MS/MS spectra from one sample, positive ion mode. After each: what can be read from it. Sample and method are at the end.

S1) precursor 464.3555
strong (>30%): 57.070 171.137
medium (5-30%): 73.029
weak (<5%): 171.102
[M+NH4]+ of C24H46O7, probably Tetraethylene glycol di(2-ethylhexanoate), CCCCC(CC)C(=O)OCCOCCOCCOCCOC(=O)C(CC)CCCC. This scan alone may not settle the call. Estimated probability 0.70. RT 19.2 min.
Peak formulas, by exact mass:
  57.070 = C4H9+
  73.029 = C3H5O2+
  171.137 = C10H19O2+
Candidates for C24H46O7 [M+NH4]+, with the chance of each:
  Tetraethylene glycol di(2-ethylhexanoate), CCCCC(CC)C(=O)OCCOCCOCCOCCOC(=O)C(CC)CCCC 70%
  something else 30%

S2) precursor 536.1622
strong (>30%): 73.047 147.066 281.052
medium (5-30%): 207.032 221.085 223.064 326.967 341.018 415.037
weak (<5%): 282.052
Reads as siloxane background ion. Estimated probability 0.95. RT 19.2 min.

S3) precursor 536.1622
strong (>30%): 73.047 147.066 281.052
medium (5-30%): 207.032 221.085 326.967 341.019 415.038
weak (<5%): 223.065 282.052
Reads as siloxane background ion. Estimated probability 0.95. RT 19.2 min.

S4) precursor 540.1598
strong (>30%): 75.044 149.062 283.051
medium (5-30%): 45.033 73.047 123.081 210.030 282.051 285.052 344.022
Fragments with one fitting formula: 123.081 C8H11O+, 75.044 C3H7O2+, 45.033 C2H5O+. RT 19.2 min.

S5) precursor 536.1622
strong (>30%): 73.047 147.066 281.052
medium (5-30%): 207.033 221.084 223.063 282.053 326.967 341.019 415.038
Reads as siloxane background ion. Estimated probability 0.95. RT 19.2 min.

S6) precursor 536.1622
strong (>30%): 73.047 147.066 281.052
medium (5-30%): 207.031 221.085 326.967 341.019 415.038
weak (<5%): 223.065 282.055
Reads as siloxane background ion. Estimated probability 0.95. RT 19.2 min.

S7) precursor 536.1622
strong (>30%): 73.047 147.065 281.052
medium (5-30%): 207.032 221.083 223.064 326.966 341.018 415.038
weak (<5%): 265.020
Reads as siloxane background ion. Estimated probability 0.95. RT 19.2 min.

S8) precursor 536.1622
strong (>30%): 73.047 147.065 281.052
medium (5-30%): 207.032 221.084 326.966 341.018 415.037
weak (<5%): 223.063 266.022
Reads as siloxane background ion. Estimated probability 0.95. RT 19.3 min.

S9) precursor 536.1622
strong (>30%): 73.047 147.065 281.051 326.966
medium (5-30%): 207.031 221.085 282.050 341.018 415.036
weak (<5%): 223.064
Reads as siloxane background ion. Estimated probability 0.95. RT 19.3 min.

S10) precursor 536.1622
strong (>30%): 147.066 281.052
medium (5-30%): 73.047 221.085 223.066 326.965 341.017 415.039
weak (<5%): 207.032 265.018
Reads as siloxane background ion. Estimated probability 0.95. RT 19.3 min.

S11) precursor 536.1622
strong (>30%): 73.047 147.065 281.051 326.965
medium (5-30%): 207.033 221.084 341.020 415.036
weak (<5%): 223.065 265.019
Reads as siloxane background ion. Estimated probability 0.95. RT 19.3 min.

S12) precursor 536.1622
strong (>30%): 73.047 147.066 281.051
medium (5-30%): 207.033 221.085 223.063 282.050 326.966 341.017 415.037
Reads as siloxane background ion. Estimated probability 0.95. RT 19.3 min.

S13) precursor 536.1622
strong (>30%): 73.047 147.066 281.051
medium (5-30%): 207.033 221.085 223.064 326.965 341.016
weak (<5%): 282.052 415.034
Reads as siloxane background ion. Estimated probability 0.95. RT 19.3 min.

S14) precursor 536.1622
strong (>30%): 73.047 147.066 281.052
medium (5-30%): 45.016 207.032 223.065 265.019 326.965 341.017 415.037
Reads as siloxane background ion. Estimated probability 0.95. RT 19.3 min.

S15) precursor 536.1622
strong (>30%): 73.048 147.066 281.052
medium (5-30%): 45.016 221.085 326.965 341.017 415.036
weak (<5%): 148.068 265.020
Reads as siloxane background ion. Estimated probability 0.95. RT 19.3 min.

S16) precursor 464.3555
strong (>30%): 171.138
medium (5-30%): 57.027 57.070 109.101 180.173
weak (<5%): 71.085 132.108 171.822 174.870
[M+NH4]+ of C24H46O7, probably Tetraethylene glycol di(2-ethylhexanoate), CCCCC(CC)C(=O)OCCOCCOCCOCCOC(=O)C(CC)CCCC. Class: Fatty Acyls. This scan alone may not settle the call. Estimated probability 0.85. RT 19.3 min.
Peak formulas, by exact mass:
  57.070 = C4H9+
  109.101 = C8H13+
  171.138 = C10H19O2+
Candidates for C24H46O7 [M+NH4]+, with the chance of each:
  Tetraethylene glycol di(2-ethylhexanoate), CCCCC(CC)C(=O)OCCOCCOCCOCCOC(=O)C(CC)CCCC 85%
  something else 15%

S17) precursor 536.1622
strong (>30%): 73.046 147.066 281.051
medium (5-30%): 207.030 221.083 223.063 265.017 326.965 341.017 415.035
Reads as siloxane background ion. Estimated probability 0.95. RT 19.3 min.

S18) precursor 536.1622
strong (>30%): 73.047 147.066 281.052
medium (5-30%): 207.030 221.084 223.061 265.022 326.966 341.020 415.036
Reads as siloxane background ion. Estimated probability 0.95. RT 19.3 min.

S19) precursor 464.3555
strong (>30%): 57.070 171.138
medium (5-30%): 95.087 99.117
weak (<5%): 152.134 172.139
[M+NH4]+ of C24H46O7, probably Tetraethylene glycol di(2-ethylhexanoate), CCCCC(CC)C(=O)OCCOCCOCCOCCOC(=O)C(CC)CCCC. Class: Fatty Acyls. Estimated probability 0.89. RT 19.3 min.
Peak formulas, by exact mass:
  57.070 = C4H9+
  99.117 = C7H15+
  171.138 = C10H19O2+
Candidates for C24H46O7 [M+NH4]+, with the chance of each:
  Tetraethylene glycol di(2-ethylhexanoate), CCCCC(CC)C(=O)OCCOCCOCCOCCOC(=O)C(CC)CCCC 89%
  something else 11%

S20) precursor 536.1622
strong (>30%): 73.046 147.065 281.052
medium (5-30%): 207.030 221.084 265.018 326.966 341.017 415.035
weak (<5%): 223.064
Reads as siloxane background ion. Estimated probability 0.95. RT 19.4 min.

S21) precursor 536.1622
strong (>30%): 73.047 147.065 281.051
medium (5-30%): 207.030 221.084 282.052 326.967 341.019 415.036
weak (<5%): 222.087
Reads as siloxane background ion. Estimated probability 0.95. RT 19.4 min.

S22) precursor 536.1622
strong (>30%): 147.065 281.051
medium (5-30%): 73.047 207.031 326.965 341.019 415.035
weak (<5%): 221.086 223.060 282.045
Reads as siloxane background ion. Estimated probability 0.95. RT 19.4 min.

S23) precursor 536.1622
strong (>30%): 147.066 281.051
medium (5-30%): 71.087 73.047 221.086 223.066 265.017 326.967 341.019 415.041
Reads as siloxane background ion. Estimated probability 0.95. RT 19.4 min.

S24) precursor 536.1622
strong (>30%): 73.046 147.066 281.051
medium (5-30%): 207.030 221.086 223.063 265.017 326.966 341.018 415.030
Reads as siloxane background ion. Estimated probability 0.95. RT 19.4 min.

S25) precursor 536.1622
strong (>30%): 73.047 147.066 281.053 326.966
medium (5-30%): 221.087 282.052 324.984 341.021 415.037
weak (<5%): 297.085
Reads as siloxane background ion. Estimated probability 0.95. RT 19.4 min.

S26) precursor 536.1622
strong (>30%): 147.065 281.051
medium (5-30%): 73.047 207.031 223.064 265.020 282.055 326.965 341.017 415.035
Reads as siloxane background ion. Estimated probability 0.95. RT 19.4 min.

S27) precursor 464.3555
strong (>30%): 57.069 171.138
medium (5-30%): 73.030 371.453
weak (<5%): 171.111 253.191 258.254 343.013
[M+NH4]+ of C24H46O7, probably Tetraethylene glycol di(2-ethylhexanoate), CCCCC(CC)C(=O)OCCOCCOCCOCCOC(=O)C(CC)CCCC. This scan alone may not settle the call. Estimated probability 0.70. RT 19.4 min.
Peak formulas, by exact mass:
  57.069 = C4H9+
  171.138 = C10H19O2+
Candidates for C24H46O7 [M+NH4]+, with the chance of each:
  Tetraethylene glycol di(2-ethylhexanoate), CCCCC(CC)C(=O)OCCOCCOCCOCCOC(=O)C(CC)CCCC 70%
  something else 30%

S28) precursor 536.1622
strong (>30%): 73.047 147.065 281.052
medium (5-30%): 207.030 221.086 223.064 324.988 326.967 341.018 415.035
Reads as siloxane background ion. Estimated probability 0.95. RT 19.4 min.

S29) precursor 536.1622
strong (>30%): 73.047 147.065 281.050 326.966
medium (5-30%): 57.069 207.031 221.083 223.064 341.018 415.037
Reads as siloxane background ion. Estimated probability 0.95. RT 19.4 min.

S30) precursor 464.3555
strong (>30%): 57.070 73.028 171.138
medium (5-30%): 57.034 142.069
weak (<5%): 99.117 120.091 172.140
[M+NH4]+ of C24H46O7, probably Tetraethylene glycol di(2-ethylhexanoate), CCCCC(CC)C(=O)OCCOCCOCCOCCOC(=O)C(CC)CCCC. Class: Fatty Acyls. Estimated probability 0.89. RT 19.4 min.
Peak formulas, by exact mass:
  57.034 = C3H5O+
  57.070 = C4H9+
  73.028 = C3H5O2+
  171.138 = C10H19O2+
Candidates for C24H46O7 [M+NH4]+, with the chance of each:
  Tetraethylene glycol di(2-ethylhexanoate), CCCCC(CC)C(=O)OCCOCCOCCOCCOC(=O)C(CC)CCCC 89%
  something else 11%

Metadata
Organism: Sandwithia guyanensis
Mass spectrometer: 6520 Quadrupole Time-of-Flight LC/MS
Preparation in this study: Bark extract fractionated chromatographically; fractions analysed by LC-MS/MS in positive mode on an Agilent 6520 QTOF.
Study design: Untargeted LC-MS/MS profiling of a Sandwithia guyanensis bark extract and its chromatographic fractions. The runs are fractions of one extract, so no group comparison is designed.
Sample metadata: material: bark; fraction: F13
Dataset: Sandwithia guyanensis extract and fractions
